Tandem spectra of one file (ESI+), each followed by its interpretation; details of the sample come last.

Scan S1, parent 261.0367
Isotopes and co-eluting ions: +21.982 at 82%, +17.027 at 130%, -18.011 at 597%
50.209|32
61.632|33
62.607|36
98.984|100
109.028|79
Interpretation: The ion is C6H14O9P+. Confidence 1.00. RT = 571 s CE 57.
Peaks: 98.984 = H4O4P+; 109.028 = C6H5O2+
Candidates for C6H13O9P [M+H]+, with the chance of each: fructose 1-phosphate, O=C(COP(=O)(O)O)C(O)C(O)C(O)CO, p=9%; Glucose 6-phosphate, O=P(O)(O)OCC1OC(O)C(O)C(O)C1O, p=6%; other, p=85%

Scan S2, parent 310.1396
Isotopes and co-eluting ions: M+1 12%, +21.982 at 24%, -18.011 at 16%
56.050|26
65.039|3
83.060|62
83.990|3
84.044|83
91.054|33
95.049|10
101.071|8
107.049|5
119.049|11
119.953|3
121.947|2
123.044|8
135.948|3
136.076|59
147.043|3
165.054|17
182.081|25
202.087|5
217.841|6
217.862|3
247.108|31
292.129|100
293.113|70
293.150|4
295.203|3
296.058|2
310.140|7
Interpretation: [M+H]+ of C14H19N3O5; a weak lead is Gln-Tyr, NC(=O)CCC(N)C(=O)NC(Cc1ccc(O)cc1)C(=O)O or something close to it. Confidence 0.70. RT = 495 s CE 57.
Peaks: 56.050 = C3H6N+; 83.060 = C4H7N2+; 84.044 = C4H6NO+; 91.054 = C7H7+; 95.049 = C6H7O+; 101.071 = C4H9N2O+; 107.049 = C7H7O+; 119.049 = C8H7O+; 123.044 = C7H7O2+; 136.076 = C8H10NO+; 165.054 = C9H9O3+; 182.081 = C9H12NO3+; 202.087 = C12H12NO2+; 247.108 = C13H15N2O3+ loss of CH5NO2; 292.129 = C14H18N3O4+ loss of H2O; 293.113 = C14H17N2O5+ loss of NH3; 310.140 = precursor
Candidates for C14H19N3O5 [M+H]+, with the chance of each: Gln-Tyr, NC(=O)CCC(N)C(=O)NC(Cc1ccc(O)cc1)C(=O)O, p=70%; other, p=30%

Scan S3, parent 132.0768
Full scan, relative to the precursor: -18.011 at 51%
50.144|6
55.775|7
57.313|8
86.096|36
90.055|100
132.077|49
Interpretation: [M+H]+ of C4H9N3O2; a weak lead is Creatine, CN(CC(=O)O)C(=N)N or something close to it. Confidence 0.62. RT = 595 s CE 57.
Peaks: 90.055 = C3H8NO2+ loss of CH2N2; 132.077 = precursor
Candidates for C4H9N3O2 [M+H]+, with the chance of each: Creatine, CN(CC(=O)O)C(=N)N, p=44%; other, p=56%

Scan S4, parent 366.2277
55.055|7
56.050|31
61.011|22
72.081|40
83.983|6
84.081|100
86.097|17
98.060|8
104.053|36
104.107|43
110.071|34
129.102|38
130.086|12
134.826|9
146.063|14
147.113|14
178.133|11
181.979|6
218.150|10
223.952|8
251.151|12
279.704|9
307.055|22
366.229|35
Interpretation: Small ions: 147.113 C6H15N2O2+, 130.086 C6H12NO2+, 129.102 C6H13N2O+, 110.071 C5H8N3+, 104.107 C5H14NO+, 98.060 C5H8NO+, 86.097 C5H12N+, 84.081 C5H10N+, 72.081 C4H10N+, 56.050 C3H6N+, 55.055 C4H7+. Ranked ion formulas (unconfirmed): C20H32NO5+, score 0.48. RT = 485 s CE 57.

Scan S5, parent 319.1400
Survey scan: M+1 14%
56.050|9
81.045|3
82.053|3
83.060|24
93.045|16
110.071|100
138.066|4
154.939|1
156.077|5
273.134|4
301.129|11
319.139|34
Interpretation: [M+H]+ of C15H18N4O4; a weak lead is histidyltyrosine, NC(Cc1cnc[nH]1)C(=O)NC(Cc1ccc(O)cc1)C(=O)O or something close to it. Confidence 0.52. RT = 524 s CE 57.
Peaks: 56.050 = C3H6N+; 83.060 = C4H7N2+; 93.045 = C5H5N2+; 110.071 = C5H8N3+; 138.066 = C6H8N3O+; 156.077 = C6H10N3O2+; 301.129 = C15H17N4O3+ loss of H2O; 319.139 = precursor
Candidates for C15H18N4O4 [M+H]+, with the chance of each: histidyltyrosine, NC(Cc1cnc[nH]1)C(=O)NC(Cc1ccc(O)cc1)C(=O)O, p=34%; other, p=66%

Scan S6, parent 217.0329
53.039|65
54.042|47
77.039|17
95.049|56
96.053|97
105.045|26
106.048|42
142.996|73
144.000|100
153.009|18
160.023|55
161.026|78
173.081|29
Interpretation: Small ions: 77.039 C6H5+, 53.039 C4H5+. The spectrum may be mixed. RT = 515 s CE 57.

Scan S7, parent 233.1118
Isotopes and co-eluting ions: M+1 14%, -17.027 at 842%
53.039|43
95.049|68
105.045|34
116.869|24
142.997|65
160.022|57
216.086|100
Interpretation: Mass differences fit NH3 to 216.086. Small ions: 105.045 C6H5N2+, 95.049 C6H7O+, 53.039 C4H5+. RT = 665 s CE 57.

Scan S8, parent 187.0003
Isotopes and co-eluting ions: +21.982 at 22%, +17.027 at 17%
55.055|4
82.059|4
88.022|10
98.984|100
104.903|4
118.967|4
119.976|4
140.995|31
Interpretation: Likely 3-phosphoglyceric acid, O=C(O)C(O)COP(=O)(O)O (C3H7O7P, [M+H]+). Confidence 0.71. RT = 652 s CE 57.
Peaks: 98.984 = H4O4P+ loss of C3H4O3; 140.995 = C2H6O5P+ loss of CH2O2
Candidates for C3H7O7P [M+H]+, with the chance of each: 3-phosphoglyceric acid, O=C(O)C(O)COP(=O)(O)O, p=71%; 2-phosphoglyceric acid, O=C(O)C(CO)OP(=O)(O)O, p=7%; other, p=22%

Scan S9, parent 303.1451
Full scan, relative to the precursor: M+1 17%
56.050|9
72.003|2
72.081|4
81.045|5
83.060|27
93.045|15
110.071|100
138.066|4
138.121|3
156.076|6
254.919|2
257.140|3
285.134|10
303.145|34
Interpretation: [M+H]+ of C15H18N4O3; a weak lead is Histidinyl-Phenylalanine, NC(Cc1cnc[nH]1)C(=O)NC(Cc1ccccc1)C(=O)O or something close to it. Confidence 0.52. RT = 482 s CE 57.
Peaks: 56.050 = C3H6N+; 72.081 = C4H10N+; 81.045 = C4H5N2+; 83.060 = C4H7N2+; 93.045 = C5H5N2+; 110.071 = C5H8N3+; 138.066 = C6H8N3O+; 156.076 = C6H10N3O2+; 285.134 = C15H17N4O2+ loss of H2O; 303.145 = precursor
Candidates for C15H18N4O3 [M+H]+, with the chance of each: Histidinyl-Phenylalanine, NC(Cc1cnc[nH]1)C(=O)NC(Cc1ccccc1)C(=O)O, p=34%; Phe-his, NC(Cc1ccccc1)C(=O)NC(Cc1cnc[nH]1)C(=O)O, p=5%; other, p=61%

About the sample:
Species: Homo sapiens; Rickettsia parkeri
Mass spectrometer: Thermo Q Exactive HF hybrid Orbitrap
Study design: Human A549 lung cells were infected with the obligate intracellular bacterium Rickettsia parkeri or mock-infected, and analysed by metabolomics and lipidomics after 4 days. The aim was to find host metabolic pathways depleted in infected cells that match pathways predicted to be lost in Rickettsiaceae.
Time: 4 days
Material: A549 cells
Treatment: Rickettsia parkeri infection
Strain: A549
Sample: genotype: Rickettsia parkeri & human
Dataset: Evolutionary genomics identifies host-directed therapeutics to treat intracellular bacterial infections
